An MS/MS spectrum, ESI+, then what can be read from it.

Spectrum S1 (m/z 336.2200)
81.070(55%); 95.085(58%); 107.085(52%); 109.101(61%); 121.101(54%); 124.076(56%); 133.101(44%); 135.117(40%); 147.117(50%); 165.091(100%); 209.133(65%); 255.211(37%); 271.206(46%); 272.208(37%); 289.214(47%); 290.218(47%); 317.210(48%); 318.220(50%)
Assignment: Low-mass fragments fit 147.117 C11H15+, 135.117 C10H15+, 133.101 C10H13+, 121.101 C9H13+, 109.101 C8H13+, 107.085 C8H11+, 95.085 C7H11+, 81.070 C6H9+. Observed at 3.4 min.

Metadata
Source: Mus musculus
Instrument: Q Exactive
Treatment: air (control)
Health: healthy
Time: age 13 weeks
Medium: high-fat diet
Material: feces
Method: RPLC positive mode Q Exactive
Genotype: Ldlr knockout
Study: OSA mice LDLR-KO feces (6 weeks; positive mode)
